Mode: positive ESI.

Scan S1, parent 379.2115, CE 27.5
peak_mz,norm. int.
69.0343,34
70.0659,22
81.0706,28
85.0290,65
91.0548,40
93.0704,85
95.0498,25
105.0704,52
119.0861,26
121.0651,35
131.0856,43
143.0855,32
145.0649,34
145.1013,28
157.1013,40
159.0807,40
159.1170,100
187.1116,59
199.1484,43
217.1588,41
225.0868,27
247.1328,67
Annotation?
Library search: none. No confident formula. Losses from the precursor: C6H10O5 to 217.1588, C6H12O6 to 199.1484. Fragments with one fitting formula: 159.1170 C12H15+, 157.1013 C12H13+, 145.1013 C11H13+, 143.0855 C11H11+, 131.0856 C10H11+, 121.0651 C8H9O+, 119.0861 C9H11+, 105.0704 C8H9+, 93.0704 C7H9+.

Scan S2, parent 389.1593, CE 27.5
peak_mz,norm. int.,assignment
55.0187,36,C3H3O+
79.0547,15,C6H7+
103.0547,19,C8H7+
107.0493,13,C7H7O+
131.0492,39,C9H7O+
137.0597,100,C8H9O2+
138.0629,29,
149.0591,12,C9H9O2+
151.0385,25,C8H7O3+
167.0704,36,C9H11O3+
175.0753,32,C11H11O2+
177.0544,27,C10H9O3+
180.0774,12,C10H12O3+•
181.0495,93,C9H9O4+
182.0531,13,
189.0905,11,C12H13O2+
209.0806,45,C11H13O4+
217.0858,12,C13H13O3+
285.0754,19,C16H13O5+
300.0995,33,C17H16O5+•
371.1490,16,C21H23O6+ (loss of H2O)
389.1612,36,precursor
Which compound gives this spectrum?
Likely Medioresil, COc1cc(C2OCC3C(c4cc(OC)c(O)c(OC)c4)OCC23)ccc1O or a close isomer (C21H24O7, [M+H]+).
Possible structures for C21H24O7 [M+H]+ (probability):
Medioresil, COc1cc(C2OCC3C(c4cc(OC)c(O)c(OC)c4)OCC23)ccc1O: 15%
not listed: 85%

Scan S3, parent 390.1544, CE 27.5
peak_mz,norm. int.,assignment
58.0660,60,C3H8N+
209.0598,5,C14H9O2+
212.0468,4,
213.0536,4,
215.0700,7,C13H11O3+
216.0424,4,
226.0619,7,
237.0542,7,
241.0850,6,
242.0577,5,
243.0652,19,C14H11O4+
253.0498,17,
254.0573,50,C15H10O4+•
257.0800,5,
269.0807,99,C16H13O4+
271.0595,6,C15H11O5+
285.0760,14,C16H13O5+
295.0598,8,C17H11O5+ (loss of C3H13NO2)
330.0731,25,C17H14O7+•
345.0968,100,C18H17O7+ (loss of C2H7N)
390.1546,56,precursor
Best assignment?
Ion C20H24NO7+, likely [M+H]+ of C20H23NO7; structure open. Class: Naphthofurans.

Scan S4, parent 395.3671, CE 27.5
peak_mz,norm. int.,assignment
57.0706,15,C4H9+
67.0550,22,C5H7+
69.0706,19,C5H9+
71.0861,18,C5H11+
79.0549,14,C6H7+
81.0705,54,C6H9+
85.1016,13,C6H13+
91.0548,20,C7H7+
93.0705,13,C7H9+
95.0859,29,C7H11+
105.0704,28,C8H9+
107.0860,16,C8H11+
109.1016,21,C8H13+
117.0701,12,C9H9+
119.0858,13,C9H11+
131.0856,16,C10H11+
133.1012,30,C10H13+
145.1012,43,C11H13+
147.1169,23,C11H15+
159.1166,36,C12H15+
173.1328,14,C13H17+
395.3671,100,precursor
What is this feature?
Ion C29H47+, likely [M+H-2H2O]+ of C29H50O2; structure open. Class: Steroids and steroid derivatives.

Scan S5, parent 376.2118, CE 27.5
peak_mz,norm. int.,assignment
70.0659,16,C4H8N+
82.0658,60,C5H8N+
84.0814,21,C5H10N+
105.0702,8,C8H9+
131.0857,3,C10H11+
145.1014,2,C11H13+
157.1012,3,C12H13+
316.1901,3,C19H26NO3+ (loss of C2H4O2)
376.2116,100,precursor
Which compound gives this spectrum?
Ion C21H30NO5+, likely [M+H]+ of C21H29NO5; structure open.

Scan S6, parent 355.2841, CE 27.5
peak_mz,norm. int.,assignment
55.0551,38,C4H7+
67.0550,77,C5H7+
69.0707,49,C5H9+
79.0549,32,C6H7+
81.0705,100,C6H9+
83.0862,31,C6H11+
91.0544,22,C7H7+
93.0704,35,C7H9+
95.0860,80,C7H11+
97.1016,19,C7H13+
105.0704,19,C8H9+
107.0859,20,C8H11+
109.1014,47,C8H13+
119.0856,18,C9H11+
121.1014,26,C9H13+
123.1173,20,C9H15+
133.1012,22,C10H13+
147.1166,16,C11H15+
149.1324,16,C11H17+
245.2265,41,C18H29+
263.2370,43,C18H31O+ (loss of C3H8O3)
337.2737,25,C21H37O3+ (loss of H2O)
Which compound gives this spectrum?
Ion C21H39O4+, likely [M+H]+ of C21H38O4; structure open.

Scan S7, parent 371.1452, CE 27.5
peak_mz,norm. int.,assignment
56.9656,7,
69.0343,11,C4H5O+
73.0474,9,
74.0242,10,C2H4NO2+
85.0290,32,C4H5O2+
91.0583,23,
94.0657,77,C6H8N+
97.0290,12,C5H5O2+
99.0079,8,C4H3O3+
118.0655,28,C8H8N+
120.0446,31,C7H6NO+
136.0758,45,C8H10NO+
146.0601,58,C9H8NO+
150.0550,20,C8H8NO2+
163.0871,8,C9H11N2O+
174.0554,22,C10H8NO2+
192.0656,100,C10H10NO3+
209.0921,80,C10H13N2O3+
268.9779,8,
270.0764,11,C15H12NO4+
285.0095,12,
318.0977,13,C16H16NO6+ (loss of 2 H2O + NH3)
What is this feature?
Tentatively NC(CC(=O)c1ccccc1NC1OC(CO)C(O)C(O)C1O)C(=O)O (C16H22N2O8, [M+H]+). Class: Organooxygen compounds.
Possible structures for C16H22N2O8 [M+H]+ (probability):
NC(CC(=O)c1ccccc1NC1OC(CO)C(O)C(O)C1O)C(=O)O: 61%
not listed: 39%

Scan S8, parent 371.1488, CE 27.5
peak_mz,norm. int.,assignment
107.0495,19,C7H7O+
137.0597,100,C8H9O2+
156.0571,24,C11H8O+•
159.0807,18,C11H11O+
167.0703,42,C9H11O3+
187.0756,21,C12H11O2+
217.0859,66,C13H13O3+
239.0703,23,C15H11O3+
241.0861,18,C15H13O3+
247.0966,25,C14H15O4+
249.0914,24,C17H13O2+
261.0910,25,C18H13O2+
277.0857,22,C18H13O3+ (loss of C3H10O3)
285.0757,53,C16H13O5+ (loss of C5H10O)
293.1167,23,C19H17O3+ (loss of C2H6O3)
300.0992,67,C17H16O5+•
301.1056,18,
309.1119,21,C19H17O4+ (loss of C2H6O2)
321.1118,33,C20H17O4+ (loss of CH6O2)
326.1149,23,C19H18O5+•
353.1382,57,C21H21O5+ (loss of H2O)
371.1494,27,precursor
Annotation?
Tentatively Medioresil, COc1cc(C2OCC3C(c4cc(OC)c(O)c(OC)c4)OCC23)ccc1O (C21H24O7, [M+H-H2O]+).
Possible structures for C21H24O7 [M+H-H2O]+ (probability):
Medioresil, COc1cc(C2OCC3C(c4cc(OC)c(O)c(OC)c4)OCC23)ccc1O: 53%
not listed: 47%

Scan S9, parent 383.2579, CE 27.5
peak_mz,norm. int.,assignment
67.0550,26,C5H7+
79.0549,28,C6H7+
81.0705,28,C6H9+
91.0547,42,C7H7+
93.0704,69,C7H9+
95.0496,25,C6H7O+
95.0860,28,C7H11+
105.0703,58,C8H9+
107.0859,30,C8H11+
119.0857,42,C9H11+
121.0649,36,C8H9O+
121.1014,34,C9H13+
133.1011,25,C10H13+
145.1012,38,C11H13+
151.0753,29,C9H11O2+
157.1012,32,C12H13+
165.0546,100,C9H9O3+
165.0911,26,C10H13O2+
179.0703,91,C10H11O3+
221.1535,49,C14H21O2+
231.1013,43,C14H15O3+
383.2583,56,precursor
Best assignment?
Ion C25H35O3+, likely [M+H]+ of C25H34O3; structure open.
Possible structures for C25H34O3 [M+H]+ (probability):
5,6-epoxy-3-hydroxy-5,6-dihydro-12'-apo-beta-caroten-12'-al, CC(C=O)=CC=CC=C(C)C=CC=C(C)C=CC12OC1(C)CC(O)CC2(C)C: 25%
CC(C=O)=CC=CC=C(C)C=CC=C(C)C=C=C1C(C)(C)CC(O)CC1(C)O: 4%
CC(C=CC=C(C)C=CC1=C(C)C(=O)C(O)CC1(C)C)=CC=CC=C(C)CO (in silico): 3%
not listed: 68%

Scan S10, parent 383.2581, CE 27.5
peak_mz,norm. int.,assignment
67.0550,37,C5H7+
69.0707,67,C5H9+
81.0707,42,C6H9+
91.0547,49,C7H7+
93.0704,100,C7H9+
95.0861,46,C7H11+
105.0703,73,C8H9+
107.0859,47,C8H11+
109.1016,31,C8H13+
119.0857,63,C9H11+
121.1013,44,C9H13+
131.0857,39,C10H11+
133.1013,34,C10H13+
145.1012,43,C11H13+
157.1013,44,C12H13+
159.1170,30,C12H15+
165.0912,35,C10H13O2+
175.1120,45,C12H15O+
221.1535,63,C14H21O2+
269.1902,31,C19H25O+
337.2526,30,C24H33O+ (loss of CH2O2)
383.2581,83,precursor
Annotation?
Ion C25H35O3+, likely [M+H]+ of C25H34O3; structure open.
Possible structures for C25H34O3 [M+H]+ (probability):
5,6-epoxy-3-hydroxy-5,6-dihydro-12'-apo-beta-caroten-12'-al, CC(C=O)=CC=CC=C(C)C=CC=C(C)C=CC12OC1(C)CC(O)CC2(C)C: 25%
CC(C=O)=CC=CC=C(C)C=CC=C(C)C=C=C1C(C)(C)CC(O)CC1(C)O: 4%
CC(C=CC=C(C)C=CC1=C(C)C(=O)C(O)CC1(C)C)=CC=CC=C(C)CO (in silico): 3%
not listed: 68%

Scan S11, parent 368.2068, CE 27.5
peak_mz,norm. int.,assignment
56.0504,22,C3H6N+
74.0608,100,C3H8NO+
105.0703,6,C8H9+
308.1856,11,C17H26NO4+ (loss of C2H4O2)
368.2067,11,precursor
What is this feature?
Ion C19H30NO6+, likely [M+H]+ of C19H29NO6; structure open.

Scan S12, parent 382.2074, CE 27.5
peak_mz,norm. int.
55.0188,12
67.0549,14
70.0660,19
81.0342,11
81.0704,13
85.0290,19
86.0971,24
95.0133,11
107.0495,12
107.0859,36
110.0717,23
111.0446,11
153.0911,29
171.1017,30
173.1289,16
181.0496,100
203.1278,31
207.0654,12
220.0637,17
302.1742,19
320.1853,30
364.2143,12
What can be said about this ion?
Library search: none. No confident formula. Fragments with one fitting formula: 173.1289 C8H17N2O2+, 171.1017 C9H15O3+, 153.0911 C9H13O2+, 111.0446 C6H7O2+, 110.0717 C5H8N3+, 107.0859 C8H11+, 107.0495 C7H7O+, 95.0133 C5H3O2+, 85.0290 C4H5O2+, 81.0704 C6H9+. Possible markers: 110.0717 (histidine immonium).

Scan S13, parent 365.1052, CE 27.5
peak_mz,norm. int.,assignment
119.0194,6,
131.0191,8,
137.0191,3,
143.0192,6,C2H7O7+
145.0347,3,
155.0189,3,C3H7O7+
161.0295,6,
173.0297,10,C3H9O8+
184.0217,3,
185.0288,6,C4H9O8+
185.0423,20,C6H10NaO5+
197.0299,3,C5H9O8+
203.0531,53,C6H12NaO6+
245.0508,17,C6H13O10+
249.0825,6,
263.0609,3,C6H15O11+
267.0926,4,
275.0977,2,C8H19O10+ (loss of C4H3NaO)
303.0927,5,C9H19O11+ (loss of C3H3Na)
347.0830,5,
365.1078,100,precursor
Identity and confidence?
Ion C12H22NaO11+, likely [M+Na]+ of C12H22O11; structure open.

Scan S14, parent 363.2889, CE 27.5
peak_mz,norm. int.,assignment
57.0706,5,C4H9+
67.0549,4,C5H7+
69.0705,6,C5H9+
81.0704,9,C6H9+
93.0702,3,C7H9+
95.0862,7,C7H11+
107.0856,3,C8H11+
109.0650,15,C7H9O+
109.1015,3,C8H13+
123.0806,31,C8H11O+
133.1011,3,C10H13+
179.1430,71,C12H19O+
331.2621,6,
363.2890,100,precursor
Annotation?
Tentatively methyl 11-(3,4-dimethyl-5-pentylfuran-2-yl)undec-10-enoate, CCCCCc1oc(C=CCCCCCCCCC(=O)OC)c(C)c1C or a related isomer (C23H38O3, [M+H]+).
Possible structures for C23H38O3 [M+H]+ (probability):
methyl 11-(3,4-dimethyl-5-pentylfuran-2-yl)undec-10-enoate, CCCCCc1oc(C=CCCCCCCCCC(=O)OC)c(C)c1C: 57%
not listed: 43%

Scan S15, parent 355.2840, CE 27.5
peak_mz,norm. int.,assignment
55.0551,38,C4H7+
67.0550,81,C5H7+
69.0706,53,C5H9+
79.0548,31,C6H7+
81.0705,100,C6H9+
83.0861,33,C6H11+
91.0545,20,C7H7+
93.0703,28,C7H9+
95.0860,87,C7H11+
97.1016,25,C7H13+
107.0859,24,C8H11+
109.1014,42,C8H13+
119.0857,16,C9H11+
121.1012,30,C9H13+
123.1170,22,C9H15+
133.1011,19,C10H13+
149.1324,17,C11H17+
161.1323,17,C12H17+
163.1483,16,C12H19+
245.2262,50,C18H29+
263.2367,47,C18H31O+ (loss of C3H8O3)
337.2738,27,C21H37O3+ (loss of H2O)
Which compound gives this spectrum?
The ion is C21H39O4+.

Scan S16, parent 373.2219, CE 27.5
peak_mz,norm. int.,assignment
67.0549,19,C5H7+
69.0705,22,C5H9+
70.9938,20,
81.0704,25,C6H9+
95.0863,40,C7H11+
105.0702,16,C8H9+
107.0855,18,C8H11+
109.1016,100,C8H13+
119.0858,42,C9H11+
123.0806,14,C8H11O+
133.1013,19,C10H13+
135.1168,98,C10H15+
161.0598,16,C10H9O2+
167.0713,14,C9H11O3+
167.0854,27,C13H11+
175.1486,36,C13H19+
181.0645,14,C13H9O+
193.1587,67,C13H21O+
195.0808,49,C14H11O+
211.1695,59,C13H23O2+
213.0907,40,
241.0856,47,
Annotation?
Ion C19H33O7+, likely [M+H]+ of C19H32O7; structure open.

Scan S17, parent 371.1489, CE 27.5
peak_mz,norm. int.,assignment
107.0495,17,C7H7O+
137.0597,100,C8H9O2+
156.0570,26,C11H8O+•
159.0805,20,C11H11O+
167.0704,41,C9H11O3+
187.0755,21,C12H11O2+
217.0859,68,C13H13O3+
239.0701,23,C15H11O3+
241.0863,17,C15H13O3+
247.0968,25,C14H15O4+
249.0910,22,C17H13O2+
261.0912,24,C18H13O2+
277.0857,20,C18H13O3+ (loss of C3H10O3)
285.0757,57,C16H13O5+ (loss of C5H10O)
293.1168,22,C19H17O3+ (loss of C2H6O3)
300.0989,60,C17H16O5+•
301.1061,21,
309.1124,20,C19H17O4+ (loss of C2H6O2)
321.1123,35,C20H17O4+ (loss of CH6O2)
326.1142,18,
353.1381,55,C21H21O5+ (loss of H2O)
371.1486,25,precursor
Annotation?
Tentatively Medioresil, COc1cc(C2OCC3C(c4cc(OC)c(O)c(OC)c4)OCC23)ccc1O (C21H24O7, [M+H-H2O]+).
Possible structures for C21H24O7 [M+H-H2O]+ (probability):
Medioresil, COc1cc(C2OCC3C(c4cc(OC)c(O)c(OC)c4)OCC23)ccc1O: 53%
not listed: 47%

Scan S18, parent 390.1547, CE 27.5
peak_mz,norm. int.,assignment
58.0660,100,C3H8N+
86.0970,5,C5H12N+
107.0496,9,C7H7O+
390.1544,56,precursor
What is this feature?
Tentative composition C20H24NO7+.

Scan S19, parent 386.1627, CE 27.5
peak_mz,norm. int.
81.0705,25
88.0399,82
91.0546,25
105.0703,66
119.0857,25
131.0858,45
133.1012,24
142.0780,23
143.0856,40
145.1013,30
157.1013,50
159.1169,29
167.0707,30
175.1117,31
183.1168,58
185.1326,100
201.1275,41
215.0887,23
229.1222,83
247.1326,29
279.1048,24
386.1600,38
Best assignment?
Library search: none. Ranked ion formulas (unconfirmed): C18H28NO6S+ (score 0.88, explains 92%). The first would be C18H27NO6S as [M+H]+. Assuming C18H28NO6S+: assigned ions: 279.1048 C15H19O3S+, 247.1326 C15H19O3+, 229.1222 C15H17O2+, 201.1275 C14H17O+, 185.1326 C14H17+, 183.1168 C14H15+, 175.1117 C12H15O+, 167.0707 C9H11O3+, 159.1169 C12H15+, 157.1013 C12H13+, 145.1013 C11H13+, 143.0856 C11H11+, 133.1012 C10H13+, 131.0858 C10H11+, 119.0857 C9H11+, 105.0703 C8H9+, 91.0546 C7H7+, 88.0399 C3H6NO2+, 81.0705 C6H9+.

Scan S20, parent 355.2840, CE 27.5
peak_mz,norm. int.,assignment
55.0551,31,C4H7+
67.0550,70,C5H7+
69.0707,51,C5H9+
79.0549,23,C6H7+
81.0705,100,C6H9+
83.0862,34,C6H11+
91.0546,18,C7H7+
93.0705,30,C7H9+
95.0860,79,C7H11+
97.1017,24,C7H13+
107.0859,23,C8H11+
109.1016,39,C8H13+
119.0857,19,C9H11+
121.1014,33,C9H13+
123.1169,25,C9H15+
133.1013,17,C10H13+
135.1170,18,C10H15+
147.1168,18,C11H15+
245.2267,52,C18H29+
263.2369,50,C18H31O+ (loss of C3H8O3)
337.2737,30,C21H37O3+ (loss of H2O)
355.2857,18,precursor
Identity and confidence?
Ion C21H39O4+, likely [M+H]+ of C21H38O4; structure open.

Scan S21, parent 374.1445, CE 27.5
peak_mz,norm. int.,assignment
55.0187,6,C3H3O+
58.0660,5,
69.0343,17,C4H5O+
73.0290,4,C3H5O2+
81.0341,12,C5H5O+
85.0290,65,C4H5O2+
86.0969,7,
87.0083,19,C3H3O3+
91.0548,100,C7H7+
97.0289,17,C5H5O2+
99.0445,8,C5H7O2+
105.0186,31,C3H5O4+
109.0287,22,C6H5O2+
127.0391,47,C6H7O3+
145.0495,23,C6H9O4+
159.0285,8,C6H7O5+
199.0751,4,C13H11O2+
231.0503,18,C9H11O7+
249.0603,6,C9H13O8+
Best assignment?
Tentatively O=C(O)CC(=O)OCC1OC(OCc2ccccc2)C(O)C(O)C1O or a related isomer (C16H20O9, [M+NH4]+).
Possible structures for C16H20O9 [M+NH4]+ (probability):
O=C(O)CC(=O)OCC1OC(OCc2ccccc2)C(O)C(O)C1O: 56%
not listed: 44%

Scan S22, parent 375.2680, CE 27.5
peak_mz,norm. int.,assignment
67.0550,27,C5H7+
79.0549,38,C6H7+
81.0706,53,C6H9+
91.0548,52,C7H7+
93.0704,81,C7H9+
95.0497,40,C6H7O+
95.0860,47,C7H11+
105.0703,100,C8H9+
107.0859,50,C8H11+
109.1015,24,C8H13+
119.0858,80,C9H11+
121.1014,71,C9H13+
131.0857,51,C10H11+
133.1012,47,C10H13+
142.0778,21,C11H10+•
143.0856,32,C11H11+
145.1011,62,C11H13+
157.1013,45,C12H13+
159.1170,33,C12H15+
169.1011,21,C13H13+
171.1166,20,C13H15+
375.2688,45,precursor
Identity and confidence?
Tentative composition C27H35O+.
Possible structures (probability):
3-hydroxy-10'-apo-alpha-carotenal, CC(C=CC=O)=CC=CC=C(C)C=CC=C(C)C=CC1C(C)=CC(O)CC1(C)C as [M+H-H2O]+: 13%
CC(C=CC=O)=CC=CC=C(C)C=CC=C(C)C=CC1C(C)=CC=CC1(C)C as [M+H]+ (in silico): 9%
not listed: 78%

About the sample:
Organism listed for the study: Liriodendron chinense
Acquired on: Q Exactive
Project: Reference metabolome of Liriodendron chinense, several tissues, redundant spectra removed
